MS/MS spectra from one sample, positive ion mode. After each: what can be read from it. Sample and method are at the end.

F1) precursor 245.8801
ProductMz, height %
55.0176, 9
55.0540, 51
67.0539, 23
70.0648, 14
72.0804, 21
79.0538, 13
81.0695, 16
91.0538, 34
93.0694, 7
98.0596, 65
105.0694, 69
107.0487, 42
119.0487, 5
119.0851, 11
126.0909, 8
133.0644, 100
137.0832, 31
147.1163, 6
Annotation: No confident formula. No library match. Retention 11.4 min.

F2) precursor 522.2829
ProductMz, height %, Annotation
79.0542, 2, 
81.0695, 10, C6H9+
83.0852, 3, 
86.0960, 12, C5H12N+
87.0995, 3, 
93.0697, 2, 
95.0851, 8, C7H11+
97.1009, 3, 
98.9842, 2, 
107.0851, 2, 
109.1006, 5, C8H13+
119.0851, 3, 
121.1011, 2, 
124.9996, 6, C2H6O4P+
184.0733, 100, C5H15NO4P+
185.0765, 43, 
186.0778, 30, 
337.2740, 27, C21H37O3+
Annotation: Probably LPS 18:2, C24H44NO9P, as [M+H]+. A better scan would help confirm this. Retention 11.5 min.

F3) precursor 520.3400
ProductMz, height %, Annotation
81.0695, 12, C6H9+
83.0850, 5, C6H11+
86.0960, 14, C5H12N+
87.0995, 4, 
88.0389, 3, 
93.0695, 4, 
95.0851, 13, C7H11+
97.1009, 5, C7H13+
107.0850, 3, 
109.1007, 5, C8H13+
121.1006, 3, 
123.1170, 3, 
124.9993, 6, C2H6O4P+
133.1006, 2, 
184.0734, 100, C5H15NO4P+
185.0766, 44, 
186.0778, 31, 
337.2740, 36, C21H37O3+
Annotation: Probably LPC 18:2, C26H50NO7P, as [M+H]+. Retention 11.5 min.

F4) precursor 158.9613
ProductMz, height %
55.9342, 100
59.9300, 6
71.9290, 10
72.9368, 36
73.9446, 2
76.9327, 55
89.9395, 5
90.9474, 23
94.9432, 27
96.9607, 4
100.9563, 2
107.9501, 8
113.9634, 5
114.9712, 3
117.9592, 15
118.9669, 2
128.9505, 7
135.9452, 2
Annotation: Likely inorganic or metal-containing ion. Retention 11.5 min.

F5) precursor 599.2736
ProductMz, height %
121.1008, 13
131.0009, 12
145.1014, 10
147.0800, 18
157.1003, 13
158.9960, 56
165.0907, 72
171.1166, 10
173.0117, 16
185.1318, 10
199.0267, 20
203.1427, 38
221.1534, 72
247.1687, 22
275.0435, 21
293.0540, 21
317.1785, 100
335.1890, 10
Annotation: Fragments with one fitting formula: 171.1166 C13H15+, 157.1003 C12H13+, 145.1014 C11H13+, 121.1008 C9H13+. No confident formula. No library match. Retention 11.6 min.

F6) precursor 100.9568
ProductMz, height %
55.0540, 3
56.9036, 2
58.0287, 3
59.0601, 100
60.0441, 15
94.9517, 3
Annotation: No confident formula. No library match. Retention 11.6 min.

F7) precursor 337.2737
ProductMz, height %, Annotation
67.0538, 80, C5H7+
69.0694, 44, C5H9+
79.0537, 21, C6H7+
81.0693, 100, C6H9+
83.0849, 17, C6H11+
91.0537, 14, C7H7+
93.0693, 22, C7H9+
95.0850, 69, C7H11+
97.0642, 7, C6H9O+
97.1006, 7, C7H13+
105.0693, 10, C8H9+
107.0850, 11, C8H11+
109.1006, 22, C8H13+
119.0849, 9, C9H11+
121.1005, 10, C9H13+
123.1163, 7, C9H15+
133.1009, 8, C10H13+
147.1159, 4, C11H15+
Annotation: Probably MG 18:2, C21H38O4, as [M+H-H2O]+. Retention 11.6 min.

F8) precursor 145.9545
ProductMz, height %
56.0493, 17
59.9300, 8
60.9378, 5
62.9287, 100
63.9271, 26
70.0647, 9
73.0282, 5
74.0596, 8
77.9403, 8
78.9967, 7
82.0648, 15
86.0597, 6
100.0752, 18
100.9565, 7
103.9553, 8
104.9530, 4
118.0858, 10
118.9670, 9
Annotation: Likely inorganic or metal-containing ion. A better scan would help confirm this. Retention 11.6 min.

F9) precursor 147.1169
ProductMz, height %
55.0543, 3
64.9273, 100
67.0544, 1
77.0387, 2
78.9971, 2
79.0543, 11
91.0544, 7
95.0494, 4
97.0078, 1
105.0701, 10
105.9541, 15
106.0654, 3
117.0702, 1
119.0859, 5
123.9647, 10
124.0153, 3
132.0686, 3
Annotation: Ion formula C11H15+; adduct and structure open. Much of the strong signal is not assigned to this ion. Retention 11.6 min.

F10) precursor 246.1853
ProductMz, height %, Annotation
55.0176, 8, C3H3O+
55.0540, 55, C4H7+
67.0539, 24, C5H7+
70.0648, 15, C4H8N+
72.0804, 23, C4H10N+
79.0539, 12, C6H7+
81.0695, 15, C6H9+
91.0538, 34, C7H7+
93.0695, 7, C7H9+
98.0596, 71, C5H8NO+
105.0694, 73, C8H9+
107.0488, 40, C7H7O+
119.0852, 12, C9H11+
126.0909, 10, C7H12NO+
133.0644, 100, C9H9O+
133.1008, 5, C10H13+
137.0832, 29, C8H11NO+•
147.1165, 7, C11H15+ (C5H9NO lost)
Annotation: Tentatively the lipid FA 12:4 amide of pyrrolidine (C16H23NO, [M+H]+). Retention 11.7 min.

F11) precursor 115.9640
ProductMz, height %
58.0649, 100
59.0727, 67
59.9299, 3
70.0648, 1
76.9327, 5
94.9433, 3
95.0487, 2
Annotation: Probably not a sample metabolite as such: nickel adduct ion, NiC2H4NO+. A better scan would help confirm this. Retention 11.7 min.

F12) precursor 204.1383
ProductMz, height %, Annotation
55.0540, 3, C4H7+
57.0696, 2, C4H9+
67.0539, 3, C5H7+
81.0695, 5, C6H9+
93.0695, 4, C7H9+
95.0852, 4, C7H11+
96.0884, 3, 
105.0694, 6, C8H9+ (C5H9NO lost)
106.0729, 6, 
109.1008, 3, C8H13+ (C5H5NO lost)
110.1041, 5, 
119.0853, 3, C9H11+ (C4H7NO lost)
120.0887, 3, 
148.1198, 5, 
174.0912, 7, C11H12NO+ (C2H6 lost)
188.1068, 19, C12H14NO+ (CH4 lost)
189.1145, 47, C12H15NO+•
204.1381, 100, C13H18NO+ precursor
Annotation: Likely formula C13H17NO ([M+H]+, ion C13H18NO+). Retention 11.7 min.

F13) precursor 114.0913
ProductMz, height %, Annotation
55.0176, 14, C3H3O+ (C3H9N lost)
55.0540, 41, C4H7+ (C2H5NO lost)
58.0649, 16, C3H8N+ (C3H4O lost)
63.9272, 15, 
67.0540, 12, C5H7+ (CH5NO lost)
68.0492, 13, C4H6N+ (C2H6O lost)
69.0332, 8, C4H5O+ (C2H7N lost)
69.0696, 53, C5H9+ (CH3NO lost)
72.0804, 9, C4H10N+ (C2H2O lost)
72.9368, 70, 
79.0539, 69, C6H7+ (H2O + NH3 lost)
86.0597, 10, C4H8NO+ (C2H4 lost)
90.9474, 37, 
91.0003, 21, 
96.0805, 25, C6H10N+ (H2O lost)
100.0057, 8, 
104.9537, 12, 
114.0910, 100, C6H12NO+ precursor
Annotation: Likely formula C6H11NO ([M+H]+, ion C6H12NO+). Retention 11.7 min.
Structure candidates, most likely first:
Caprolactam, OC1=NCCCCC1 as [M+H]+: 0.12
Aminocaproic acid, NCCCCCC(=O)O as [M+H-H2O]+: 0.04
Leucine, CC(C)CC(N)C(=O)O as [M+H-H2O]+: 0.04
3-iminohexan-2-one, CCCC(=N)C(C)=O as [M+H]+: 0.03
other: 0.77

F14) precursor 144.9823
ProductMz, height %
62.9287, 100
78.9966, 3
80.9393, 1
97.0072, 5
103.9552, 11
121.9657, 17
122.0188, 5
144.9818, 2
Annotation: Likely inorganic or metal-containing ion. Retention 11.7 min.

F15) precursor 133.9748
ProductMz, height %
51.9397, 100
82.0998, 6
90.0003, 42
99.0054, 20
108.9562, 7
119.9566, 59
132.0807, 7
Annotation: Likely inorganic or metal-containing ion. Retention 11.7 min.

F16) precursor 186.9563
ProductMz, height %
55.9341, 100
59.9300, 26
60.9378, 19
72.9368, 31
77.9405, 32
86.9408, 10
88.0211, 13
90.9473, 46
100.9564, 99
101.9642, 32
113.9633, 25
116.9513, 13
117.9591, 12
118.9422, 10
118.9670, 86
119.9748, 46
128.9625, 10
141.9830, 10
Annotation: Likely inorganic or metal-containing ion. Retention 11.7 min.

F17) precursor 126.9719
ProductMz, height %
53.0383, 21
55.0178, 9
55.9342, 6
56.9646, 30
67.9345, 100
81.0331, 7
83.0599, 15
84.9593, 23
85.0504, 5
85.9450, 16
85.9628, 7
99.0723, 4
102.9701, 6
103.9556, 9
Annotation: Likely inorganic or metal-containing ion. Retention 11.7 min.

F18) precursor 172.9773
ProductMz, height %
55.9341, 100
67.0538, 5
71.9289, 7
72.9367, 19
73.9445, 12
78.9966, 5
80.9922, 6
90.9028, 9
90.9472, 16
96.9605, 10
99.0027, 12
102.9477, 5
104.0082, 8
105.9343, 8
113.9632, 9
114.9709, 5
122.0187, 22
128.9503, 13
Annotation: Likely inorganic or metal-containing ion. Retention 11.7 min.

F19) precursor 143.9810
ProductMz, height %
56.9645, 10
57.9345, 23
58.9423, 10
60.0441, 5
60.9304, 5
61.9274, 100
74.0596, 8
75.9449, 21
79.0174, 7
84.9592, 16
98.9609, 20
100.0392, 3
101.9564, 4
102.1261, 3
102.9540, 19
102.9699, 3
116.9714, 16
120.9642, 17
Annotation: Likely inorganic or metal-containing ion. Retention 11.7 min.

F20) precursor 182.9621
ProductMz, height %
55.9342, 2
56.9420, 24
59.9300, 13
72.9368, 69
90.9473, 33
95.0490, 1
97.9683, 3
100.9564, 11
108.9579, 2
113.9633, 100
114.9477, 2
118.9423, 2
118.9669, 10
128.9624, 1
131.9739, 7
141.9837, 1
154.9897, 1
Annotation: Likely inorganic or metal-containing ion. Retention 11.7 min.

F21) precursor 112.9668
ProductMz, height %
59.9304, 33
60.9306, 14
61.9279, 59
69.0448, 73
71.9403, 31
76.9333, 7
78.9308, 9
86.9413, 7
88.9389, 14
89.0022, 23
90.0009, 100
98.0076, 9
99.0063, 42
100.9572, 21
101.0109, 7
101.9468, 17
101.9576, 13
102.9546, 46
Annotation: Likely inorganic or metal-containing ion. Retention 11.8 min.

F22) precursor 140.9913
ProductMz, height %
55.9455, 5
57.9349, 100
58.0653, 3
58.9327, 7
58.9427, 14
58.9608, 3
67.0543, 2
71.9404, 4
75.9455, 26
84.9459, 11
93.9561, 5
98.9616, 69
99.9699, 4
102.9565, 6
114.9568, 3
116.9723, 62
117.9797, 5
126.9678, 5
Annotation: Likely inorganic or metal-containing ion. Retention 11.8 min.

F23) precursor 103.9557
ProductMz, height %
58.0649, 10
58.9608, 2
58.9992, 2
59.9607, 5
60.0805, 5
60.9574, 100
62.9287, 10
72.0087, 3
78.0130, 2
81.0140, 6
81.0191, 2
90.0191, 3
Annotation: Likely inorganic or metal-containing ion. Retention 11.8 min.

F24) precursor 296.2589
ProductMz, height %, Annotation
57.0696, 39, C4H9+
67.0539, 77, C5H7+
69.0695, 100, C5H9+
79.0538, 45, C6H7+
81.0695, 74, C6H9+
83.0491, 13, C5H7O+
83.0851, 54, C6H11+
93.0694, 68, C7H9+
95.0851, 61, C7H11+
97.0644, 22, C6H9O+
97.1005, 14, C7H13+
107.0851, 51, C8H11+
109.1007, 34, C8H13+
111.0802, 13, C7H11O+
121.1008, 37, C9H13+
131.0853, 10, C10H11+
135.1164, 37, C10H15+
153.1268, 20, C10H17O+
Annotation: Ion formula C18H34NO2+; adduct and structure open. Retention 11.9 min.

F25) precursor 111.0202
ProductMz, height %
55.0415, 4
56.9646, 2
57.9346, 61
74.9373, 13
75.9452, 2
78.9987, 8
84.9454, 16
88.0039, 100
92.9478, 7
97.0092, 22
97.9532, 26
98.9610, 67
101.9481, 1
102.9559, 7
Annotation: Likely inorganic or metal-containing ion. Retention 12.0 min.

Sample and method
Organism: Piper arboreum
Study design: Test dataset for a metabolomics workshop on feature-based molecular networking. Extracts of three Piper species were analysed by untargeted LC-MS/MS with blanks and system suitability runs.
Method: Orbitrap ID-X, LC-MS/MS
Dataset: MZmine-GNPS FBMN-IIMN Workshop Prague 2021 Raw and Processeed Data
